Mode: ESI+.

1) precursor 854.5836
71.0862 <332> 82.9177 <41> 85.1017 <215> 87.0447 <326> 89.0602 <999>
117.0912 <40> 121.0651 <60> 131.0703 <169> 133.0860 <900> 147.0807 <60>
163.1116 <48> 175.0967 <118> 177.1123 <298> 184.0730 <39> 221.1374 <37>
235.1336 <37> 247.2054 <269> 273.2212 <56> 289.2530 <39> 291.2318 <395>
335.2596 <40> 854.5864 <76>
Tentatively CCCCCCCCCc1ccc(OCCOCCOCCOCCOCCOCCOCCOCCOCCOCCOCCOCCOCCOCCO)cc1 or a related isomer (C43H80O15, [M+NH4]+). It comes off at 505 s.
Structure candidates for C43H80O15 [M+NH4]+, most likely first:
CCCCCCCCCc1ccc(OCCOCCOCCOCCOCCOCCOCCOCCOCCOCCOCCOCCOCCOCCO)cc1: 0.33
CCC(C)CCC(CC)c1ccc(OCCOCCOCCOCCOCCOCCOCCOCCOCCOCCOCCOCCOCCOCCO)cc1: 0.06
CCCCCCC(C)(C)c1ccc(OCCOCCOCCOCCOCCOCCOCCOCCOCCOCCOCCOCCOCCOCCO)cc1: 0.04
something else: 0.57
Peak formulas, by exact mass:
71.0862 = C5H11+
85.1017 = C6H13+
87.0447 = C4H7O2+
89.0602 = C4H9O2+
121.0651 = C8H9O+
131.0703 = C6H11O3+
133.0860 = C6H13O3+
147.0807 = C10H11O+
163.1116 = C11H15O+
175.0967 = C8H15O4+
177.1123 = C8H17O4+
247.2054 = C17H27O+
273.2212 = C19H29O+
291.2318 = C19H31O2+
854.5864 = C43H84NO15+ (precursor)

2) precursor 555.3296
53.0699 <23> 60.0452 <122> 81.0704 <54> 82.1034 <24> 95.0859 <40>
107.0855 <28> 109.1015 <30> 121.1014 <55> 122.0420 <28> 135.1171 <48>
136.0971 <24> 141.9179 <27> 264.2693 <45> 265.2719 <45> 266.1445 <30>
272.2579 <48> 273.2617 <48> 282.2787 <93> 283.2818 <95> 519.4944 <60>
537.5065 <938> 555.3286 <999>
The ion is C31H48NaO7+. This ion alone may not settle the call. Some main peaks are unassigned, so the spectrum may be mixed. It comes off at 505 s.

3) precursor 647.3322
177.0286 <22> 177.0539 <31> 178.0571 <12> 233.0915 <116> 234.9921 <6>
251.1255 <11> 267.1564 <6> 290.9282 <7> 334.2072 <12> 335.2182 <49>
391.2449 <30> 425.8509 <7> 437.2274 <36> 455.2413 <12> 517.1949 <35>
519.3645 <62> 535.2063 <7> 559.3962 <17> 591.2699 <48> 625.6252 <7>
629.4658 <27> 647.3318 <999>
Ion formula probably C33H53NaO9P+. This ion alone may not settle the call. It comes off at 505 s.
Peak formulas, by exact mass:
177.0286 = C4H11NaO4P+
177.0539 = C10H9O3+
233.0915 = C8H19NaO4P+
251.1255 = C12H20NaO4+
267.1564 = C13H24NaO4+
335.2182 = C18H32NaO4+
391.2449 = C21H36NaO5+
437.2274 = C18H39NaO8P+
517.1949 = C25H35NaO8P+
535.2063 = C25H37NaO9P+
591.2699 = C29H45NaO9P+ (loss of C4H8)
647.3318 = C33H53NaO9P+ (precursor)

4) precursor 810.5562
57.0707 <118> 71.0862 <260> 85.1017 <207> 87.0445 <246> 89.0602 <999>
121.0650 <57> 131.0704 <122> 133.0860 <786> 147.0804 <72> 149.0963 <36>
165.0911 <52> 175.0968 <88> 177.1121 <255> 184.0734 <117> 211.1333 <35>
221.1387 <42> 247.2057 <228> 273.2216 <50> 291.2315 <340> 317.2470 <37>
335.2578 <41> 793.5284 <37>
Tentatively CCCCCCCCCc1ccc(OCCOCCOCCOCCOCCOCCOCCOCCOCCOCCOCCOCCOCCO)cc1 or a related isomer (C41H76O14, [M+NH4]+). It comes off at 506 s.
Structure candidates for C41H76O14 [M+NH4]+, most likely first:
CCCCCCCCCc1ccc(OCCOCCOCCOCCOCCOCCOCCOCCOCCOCCOCCOCCOCCO)cc1: 0.23
CCCCCCC(C)(C)c1ccc(OCCOCCOCCOCCOCCOCCOCCOCCOCCOCCOCCOCCOCCO)cc1: 0.05
CCC(C)CCC(CC)c1ccc(OCCOCCOCCOCCOCCOCCOCCOCCOCCOCCOCCOCCOCCO)cc1: 0.05
CCCCCC(C)(CC)c1ccc(OCCOCCOCCOCCOCCOCCOCCOCCOCCOCCOCCOCCOCCO)cc1: 0.03
something else: 0.64
Peak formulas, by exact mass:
57.0707 = C4H9+
71.0862 = C5H11+
85.1017 = C6H13+
87.0445 = C4H7O2+
89.0602 = C4H9O2+
121.0650 = C8H9O+
131.0704 = C6H11O3+
133.0860 = C6H13O3+
147.0804 = C10H11O+
165.0911 = C10H13O2+
175.0968 = C8H15O4+
177.1121 = C8H17O4+
184.0734 = C9H12O4+•
221.1387 = C10H21O5+
247.2057 = C17H27O+
273.2216 = C19H29O+
291.2315 = C19H31O2+
335.2578 = C21H35O3+

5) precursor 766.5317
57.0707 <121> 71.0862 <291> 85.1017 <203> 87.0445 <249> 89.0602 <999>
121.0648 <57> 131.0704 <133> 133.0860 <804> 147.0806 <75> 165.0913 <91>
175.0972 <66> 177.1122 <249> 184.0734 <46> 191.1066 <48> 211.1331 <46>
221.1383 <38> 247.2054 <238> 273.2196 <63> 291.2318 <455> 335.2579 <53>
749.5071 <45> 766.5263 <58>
Tentatively CCCCCCCCCc1ccc(OCCOCCOCCOCCOCCOCCOCCOCCOCCOCCOCCOCCO)cc1 or a related isomer (C39H72O13, [M+NH4]+). It comes off at 507 s.
Structure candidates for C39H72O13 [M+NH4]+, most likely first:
CCCCCCCCCc1ccc(OCCOCCOCCOCCOCCOCCOCCOCCOCCOCCOCCOCCO)cc1: 0.33
CCCCCCC(C)(C)c1ccc(OCCOCCOCCOCCOCCOCCOCCOCCOCCOCCOCCOCCO)cc1: 0.04
something else: 0.63
Peak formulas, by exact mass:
57.0707 = C4H9+
71.0862 = C5H11+
85.1017 = C6H13+
87.0445 = C4H7O2+
89.0602 = C4H9O2+
121.0648 = C8H9O+
131.0704 = C6H11O3+
133.0860 = C6H13O3+
147.0806 = C10H11O+
165.0913 = C10H13O2+
175.0972 = C8H15O4+
177.1122 = C8H17O4+
191.1066 = C12H15O2+
211.1331 = C12H19O3+
247.2054 = C17H27O+
291.2318 = C19H31O2+
335.2579 = C21H35O3+
749.5071 = C39H73O13+ (loss of NH3)
766.5263 = C39H76NO13+ (precursor)

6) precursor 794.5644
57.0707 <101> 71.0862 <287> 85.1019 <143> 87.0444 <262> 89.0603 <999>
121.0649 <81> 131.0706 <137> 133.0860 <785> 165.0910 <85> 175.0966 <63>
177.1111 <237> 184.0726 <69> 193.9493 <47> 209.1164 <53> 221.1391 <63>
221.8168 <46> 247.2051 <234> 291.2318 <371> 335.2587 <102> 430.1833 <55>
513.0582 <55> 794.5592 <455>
Fragments with one fitting formula: 133.0860 C6H13O3+, 131.0706 C6H11O3+, 121.0649 C8H9O+, 89.0603 C4H9O2+, 87.0444 C4H7O2+, 85.1019 C6H13+, 71.0862 C5H11+, 57.0707 C4H9+. Often a marker: 133.0860 (polyethylene glycol unit), 89.0603 (polyethylene glycol unit); isomers are possible. It comes off at 507 s.

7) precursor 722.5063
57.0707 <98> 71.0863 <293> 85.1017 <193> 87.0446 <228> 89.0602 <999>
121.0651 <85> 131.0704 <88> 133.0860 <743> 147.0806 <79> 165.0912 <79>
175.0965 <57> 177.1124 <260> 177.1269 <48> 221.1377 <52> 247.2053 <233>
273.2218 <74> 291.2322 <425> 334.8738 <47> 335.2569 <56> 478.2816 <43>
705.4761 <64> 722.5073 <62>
Tentatively CCCCCCCCCc1ccc(OCCOCCOCCOCCOCCOCCOCCOCCOCCOCCOCCO)cc1 or a related isomer (C37H68O12, [M+NH4]+). It comes off at 508 s.
Structure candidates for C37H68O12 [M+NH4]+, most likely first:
CCCCCCCCCc1ccc(OCCOCCOCCOCCOCCOCCOCCOCCOCCOCCOCCO)cc1: 0.37
CCCCCCC(C)(C)c1ccc(OCCOCCOCCOCCOCCOCCOCCOCCOCCOCCOCCO)cc1: 0.11
CCC(C)CCC(CC)c1ccc(OCCOCCOCCOCCOCCOCCOCCOCCOCCOCCOCCO)cc1: 0.06
something else: 0.46
Peak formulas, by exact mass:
57.0707 = C4H9+
71.0863 = C5H11+
85.1017 = C6H13+
87.0446 = C4H7O2+
89.0602 = C4H9O2+
121.0651 = C8H9O+
131.0704 = C6H11O3+
133.0860 = C6H13O3+
147.0806 = C10H11O+
165.0912 = C10H13O2+
175.0965 = C8H15O4+
177.1124 = C8H17O4+
177.1269 = C12H17O+
221.1377 = C10H21O5+
247.2053 = C17H27O+
273.2218 = C19H29O+
291.2322 = C19H31O2+
335.2569 = C21H35O3+
705.4761 = C37H69O12+ (loss of NH3)
722.5073 = C37H72NO12+ (precursor)

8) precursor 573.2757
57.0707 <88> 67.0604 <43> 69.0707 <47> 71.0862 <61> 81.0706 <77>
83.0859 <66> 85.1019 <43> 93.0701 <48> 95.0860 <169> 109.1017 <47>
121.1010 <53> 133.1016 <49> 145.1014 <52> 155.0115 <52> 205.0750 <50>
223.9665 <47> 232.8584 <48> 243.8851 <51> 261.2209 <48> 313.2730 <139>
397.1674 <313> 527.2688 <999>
Candidate ion formulas, none certain: C25H41N4O11+ (85% of fragment height). Losses from the precursor: CH2O2 to 527.2688. Fragments with one fitting formula: 145.1014 C11H13+, 121.1010 C9H13+, 95.0860 C7H11+, 83.0859 C6H11+, 81.0706 C6H9+, 71.0862 C5H11+, 57.0707 C4H9+. It comes off at 509 s.

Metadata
Organism or sample type: Gaultheria procumbens
Mass spectrometer: Orbitrap Fusion
Setting: botanical garden, adult live plants
Material: stem
Title: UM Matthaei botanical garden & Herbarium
